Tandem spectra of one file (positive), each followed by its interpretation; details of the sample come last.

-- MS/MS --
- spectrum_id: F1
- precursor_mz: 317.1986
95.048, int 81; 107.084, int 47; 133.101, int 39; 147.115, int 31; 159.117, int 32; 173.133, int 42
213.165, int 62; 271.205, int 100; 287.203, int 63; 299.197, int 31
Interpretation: Ion formula probably C22H25N2+. This scan alone may not settle the call. Some main peaks are unassigned, so the spectrum may be mixed. It comes off at 10.3 min.

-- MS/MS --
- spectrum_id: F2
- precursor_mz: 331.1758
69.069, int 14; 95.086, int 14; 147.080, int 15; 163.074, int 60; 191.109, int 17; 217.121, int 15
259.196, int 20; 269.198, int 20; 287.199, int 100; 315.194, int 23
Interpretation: Ion formula probably C16H27O7+. This scan alone may not settle the call. Some main peaks are unassigned, so the spectrum may be mixed. It comes off at 12.2 min.

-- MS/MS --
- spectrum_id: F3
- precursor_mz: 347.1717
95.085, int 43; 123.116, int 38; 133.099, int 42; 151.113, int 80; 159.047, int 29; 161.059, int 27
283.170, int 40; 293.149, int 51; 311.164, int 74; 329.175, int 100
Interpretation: Ion formula probably C17H23N4O4+. The call may need more than this one scan. Estimated probability 0.56. It comes off at 12.4 min.
Candidates for C17H22N4O4 [M+H]+, with the chance of each: Chromophore (lys-tyr-gly), NCCCCC(N)C1=NC(=Cc2ccc(O)cc2)C(=O)N1CC(=O)O 0.22 | not listed 0.78
Peaks: 95.085 C7H11+ | 123.116 C9H15+ | 133.099 C10H13+ | 151.113 C10H15O+ | 161.059 C10H9O2+ | 293.149 C15H21N2O4+ (C2H2N2 lost)

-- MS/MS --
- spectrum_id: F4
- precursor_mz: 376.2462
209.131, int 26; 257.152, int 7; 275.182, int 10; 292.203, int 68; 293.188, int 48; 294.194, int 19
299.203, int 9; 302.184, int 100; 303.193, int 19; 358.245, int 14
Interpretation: Ion formula probably C22H34NO4+. This scan alone may not settle the call. Estimated probability 0.78. It comes off at 12.8 min.
Peaks: 257.152 C17H21O2+ | 275.182 C21H23+ | 293.188 C21H25O+ (CH9NO3 lost) | 299.203 C20H27O2+ (C2H7NO2 lost) | 303.193 C19H27O3+ (C3H7NO lost)

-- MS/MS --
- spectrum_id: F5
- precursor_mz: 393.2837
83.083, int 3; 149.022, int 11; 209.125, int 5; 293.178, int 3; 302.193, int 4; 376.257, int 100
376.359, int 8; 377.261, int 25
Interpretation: [M+NH4]+ of C21H33N3O3; a weak lead is CC(C)(C)C(=O)Nc1cc(NC(=O)C(C)(C)C)cc(NC(=O)C(C)(C)C)c1 or something close to it. Estimated probability 0.51. It comes off at 23.5 min.
Candidates for C21H33N3O3 [M+NH4]+, with the chance of each: CC(C)(C)C(=O)Nc1cc(NC(=O)C(C)(C)C)cc(NC(=O)C(C)(C)C)c1 0.49 | N-[3,5-bis(2-methylbutanoylamino)phenyl]-2-methylbutanamide, CCC(C)C(=O)Nc1cc(NC(=O)C(C)CC)cc(NC(=O)C(C)CC)c1 0.05 | not listed 0.46
Peaks: 149.022 C8H5O3+ | 376.257 C21H34N3O3+ (NH3 lost)

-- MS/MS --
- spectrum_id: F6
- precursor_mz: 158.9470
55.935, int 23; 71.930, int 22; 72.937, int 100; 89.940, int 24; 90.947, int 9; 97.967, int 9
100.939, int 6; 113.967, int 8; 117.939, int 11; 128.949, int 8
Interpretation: Likely inorganic or metal-containing ion. Estimated probability 0.80. It comes off at 27.7 min.

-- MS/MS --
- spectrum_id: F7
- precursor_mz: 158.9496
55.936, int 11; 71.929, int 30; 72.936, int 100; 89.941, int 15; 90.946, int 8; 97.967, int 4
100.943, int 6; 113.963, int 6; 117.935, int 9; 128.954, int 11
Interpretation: Likely inorganic or metal-containing ion. Estimated probability 0.80. It comes off at 27.9 min.

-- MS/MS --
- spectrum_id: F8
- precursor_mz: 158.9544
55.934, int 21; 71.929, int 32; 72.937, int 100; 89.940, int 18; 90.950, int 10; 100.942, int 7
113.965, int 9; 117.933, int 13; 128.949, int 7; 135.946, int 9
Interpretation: Likely inorganic or metal-containing ion. Estimated probability 0.80. It comes off at 28.0 min.

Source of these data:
Species: Eremophila macmillaniana
Mass spectrometer: micrOTOF-Q II
Run details: phylogenetic clade: h11; setting: eremean; material: leaf extract
Data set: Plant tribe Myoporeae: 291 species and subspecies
